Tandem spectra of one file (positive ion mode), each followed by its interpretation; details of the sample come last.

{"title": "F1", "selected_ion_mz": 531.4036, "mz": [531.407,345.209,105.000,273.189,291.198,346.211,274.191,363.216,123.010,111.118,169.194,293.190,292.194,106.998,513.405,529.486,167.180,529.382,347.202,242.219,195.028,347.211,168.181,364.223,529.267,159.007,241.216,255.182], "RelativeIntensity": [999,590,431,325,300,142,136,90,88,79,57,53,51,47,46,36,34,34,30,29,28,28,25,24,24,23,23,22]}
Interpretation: Likely CCCCCCCCCCCCOC(=O)CCSCCC(=O)OCCCCCCC(O)CCCCC or a close isomer (C30H58O5S, [M+H]+). (p = 0.74). tR 760 s.
Peak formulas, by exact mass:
- 105.000: C3H5O2S+
- 106.998: C2H3O5+
- 111.118: C8H15+
- 123.010: C3H7O3S+
- 167.180: C12H23+
- 169.194: C12H25+
- 273.189: C15H29O2S+
- 345.209: C18H33O4S+
- 363.216: C18H35O5S+
- 531.407: C30H59O5S+ precursor
Structure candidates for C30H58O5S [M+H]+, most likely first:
- Didodecyl 3,3'-sulphinylbispropionate, CCCCCCCCCCCCOC(=O)CC[S+]([O-])CCC(=O)OCCCCCCCCCCCC 15%
- CCCCCCCCCCCCOC(=O)CCSCCC(=O)OCCCCCCC(O)CCCCC 12%
- CCCCCCCCCCCCOC(=O)CCSCCC(=O)OCCCCCCCCCCCCO (in silico) 11%
- not listed 62%

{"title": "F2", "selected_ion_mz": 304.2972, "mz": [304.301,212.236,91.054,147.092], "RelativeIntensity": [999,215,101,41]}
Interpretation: Best ion formula, uncertain: C21H38N+. (p = 0.82). tR 766 s.
Peak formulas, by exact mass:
- 91.054: C7H7+
- 212.236: C14H30N+ (loss of C7H8)
- 304.301: C21H38N+ precursor

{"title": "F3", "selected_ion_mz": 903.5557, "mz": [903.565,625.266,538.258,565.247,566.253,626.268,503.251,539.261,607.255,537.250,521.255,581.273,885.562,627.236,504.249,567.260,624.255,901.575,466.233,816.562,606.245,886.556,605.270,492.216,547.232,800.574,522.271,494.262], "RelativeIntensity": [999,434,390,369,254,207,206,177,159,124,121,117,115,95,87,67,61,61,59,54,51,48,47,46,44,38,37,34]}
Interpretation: [M+H]+ of C55H74N4O7; a weak lead is C=Cc1c(C)c2cc3nc(c4c5nc(cc6[nH]c(cc1[nH]2)c(C)c6CC)C(C)=C5C(=O)OC4(O)C(=O)OC)C(CCC(=O)OCC=C(C)CCCC(C)CCCC(C)CCCC(C)C)C3C or something close to it. This scan alone may not settle the call. (p = 0.55). tR 773 s.
Peak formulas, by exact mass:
- 522.271: C33H36N3O3+
- 537.250: C32H33N4O4+
- 547.232: C33H31N4O4+
- 565.247: C33H33N4O5+
- 566.253: C35H36NO6+
- 567.260: C33H35N4O5+
- 581.273: C34H37N4O5+
- 606.245: C37H36NO7+
- 607.255: C35H35N4O6+
- 625.266: C35H37N4O7+
- 800.574: C53H74N3O3+
- 885.562: C55H73N4O6+ (loss of H2O)
- 903.565: C55H75N4O7+ precursor
Structure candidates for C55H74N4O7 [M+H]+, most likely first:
- C=Cc1c(C)c2cc3nc(c4c5nc(cc6[nH]c(cc1[nH]2)c(C)c6CC)C(C)=C5C(=O)OC4(O)C(=O)OC)C(CCC(=O)OCC=C(C)CCCC(C)CCCC(C)CCCC(C)C)C3C 55%
- not listed 45%

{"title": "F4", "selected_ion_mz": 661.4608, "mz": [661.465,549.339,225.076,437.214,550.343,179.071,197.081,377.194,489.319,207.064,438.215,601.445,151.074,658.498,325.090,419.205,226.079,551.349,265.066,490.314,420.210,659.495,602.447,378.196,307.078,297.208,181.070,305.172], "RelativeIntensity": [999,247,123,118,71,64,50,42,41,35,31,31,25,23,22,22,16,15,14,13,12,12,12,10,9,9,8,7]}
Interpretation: Best ion formula, uncertain: C37H66NaO8+. (p = 0.57). tR 780 s.
Peak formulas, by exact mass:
- 179.071: C10H11O3+
- 377.194: C19H30NaO6+
- 419.205: C21H32NaO7+
- 437.214: C21H34NaO8+
- 489.319: C27H46NaO6+
- 549.339: C29H50NaO8+
- 661.465: C37H66NaO8+ precursor

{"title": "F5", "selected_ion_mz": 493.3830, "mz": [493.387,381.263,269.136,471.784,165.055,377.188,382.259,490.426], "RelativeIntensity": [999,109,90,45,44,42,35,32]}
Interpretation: Likely formula C28H54O5 ([M+Na]+, ion C28H54NaO5+). This scan alone may not settle the call. (p = 0.72). tR 785 s.
Peak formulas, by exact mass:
- 381.263: C20H38NaO5+
- 493.387: C28H54NaO5+ precursor
Structure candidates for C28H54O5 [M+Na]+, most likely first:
- 2-ethylhexyl 6-[6-(2-ethylhexoxy)-6-oxohexoxy]hexanoate, CCCCC(CC)COC(=O)CCCCCOCCCCCC(=O)OCC(CC)CCCC 15%
- not listed 85%

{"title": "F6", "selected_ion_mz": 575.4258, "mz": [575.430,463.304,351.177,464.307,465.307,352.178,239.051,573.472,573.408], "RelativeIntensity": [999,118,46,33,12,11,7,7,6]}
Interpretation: Likely formula C33H60O6 ([M+Na]+, ion C33H60NaO6+). This scan alone may not settle the call. (p = 0.70). tR 797 s.
Peak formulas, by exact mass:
- 351.177: C17H28NaO6+
- 463.304: C25H44NaO6+
- 575.430: C33H60NaO6+ precursor
Structure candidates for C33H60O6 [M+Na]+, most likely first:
- tris(2-ethylhexyl) cyclohexane-1,2,4-tricarboxylate, CCCCC(CC)COC(=O)C1CCC(C(=O)OCC(CC)CCCC)C(C(=O)OCC(CC)CCCC)C1 19%
- tris(2-ethylhexyl) cyclohexane-1,3,5-tricarboxylate, CCCCC(CC)COC(=O)C1CC(C(=O)OCC(CC)CCCC)CC(C(=O)OCC(CC)CCCC)C1 6%
- not listed 75%

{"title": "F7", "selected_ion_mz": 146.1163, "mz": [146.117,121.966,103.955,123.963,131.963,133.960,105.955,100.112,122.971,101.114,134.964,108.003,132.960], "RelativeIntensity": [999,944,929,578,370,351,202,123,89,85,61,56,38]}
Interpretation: Likely inorganic or metal-containing ion. (p = 0.80). tR 831 s.

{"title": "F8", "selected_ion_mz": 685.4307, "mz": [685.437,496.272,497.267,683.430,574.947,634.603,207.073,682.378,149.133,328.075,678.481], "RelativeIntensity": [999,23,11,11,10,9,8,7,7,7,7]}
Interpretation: Composition C42H63NaO4P+; not identified further. This ion alone may not settle the call. tR 842 s.

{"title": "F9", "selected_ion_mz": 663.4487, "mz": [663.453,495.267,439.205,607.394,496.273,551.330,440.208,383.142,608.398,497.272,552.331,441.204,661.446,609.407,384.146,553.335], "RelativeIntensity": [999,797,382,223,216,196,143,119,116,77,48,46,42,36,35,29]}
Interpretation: [M+H]+ of C42H63O4P, probably Tris(2,4-di-tert-butylphenyl)phosphate, CC(C)(C)c1ccc(OP(=O)(Oc2ccc(C(C)(C)C)cc2C(C)(C)C)Oc2ccc(C(C)(C)C)cc2C(C)(C)C)c(C(C)(C)C)c1. Likely class: Organic phosphoric acids and derivatives. (p = 0.84). tR 842 s.
Peak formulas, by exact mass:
- 383.142: C22H24O4P+
- 439.205: C26H32O4P+
- 495.267: C30H40O4P+
- 551.330: C34H48O4P+
- 607.394: C38H56O4P+ (loss of C4H8)
- 609.407: C38H58O4P+ (loss of C4H6)
Structure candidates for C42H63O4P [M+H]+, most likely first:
- Tris(2,4-di-tert-butylphenyl)phosphate, CC(C)(C)c1ccc(OP(=O)(Oc2ccc(C(C)(C)C)cc2C(C)(C)C)Oc2ccc(C(C)(C)C)cc2C(C)(C)C)c(C(C)(C)C)c1 84%
- not listed 16%

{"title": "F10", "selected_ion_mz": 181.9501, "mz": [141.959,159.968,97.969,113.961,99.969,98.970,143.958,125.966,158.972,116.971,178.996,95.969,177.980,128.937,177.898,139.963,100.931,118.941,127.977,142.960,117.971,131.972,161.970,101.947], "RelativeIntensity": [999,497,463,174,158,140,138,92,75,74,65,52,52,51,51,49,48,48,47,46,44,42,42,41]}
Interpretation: Likely inorganic or metal-containing ion. (p = 0.80). tR 868 s.

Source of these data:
Sample origin: Cyanobacteria
Instrument: maXis
Preparation in this study: Crude extracts of field-collected cyanobacteria analysed by LC-MS/MS on a Bruker maXis instrument.
Sample metadata: material: field-collected marine cyanobacteria crude extract; method: maXis LC-MS/MS
Study: Marine Cyanobacteria of Panamanian and Red Sea Origin
Keywords: cyanobacteria
MassIVE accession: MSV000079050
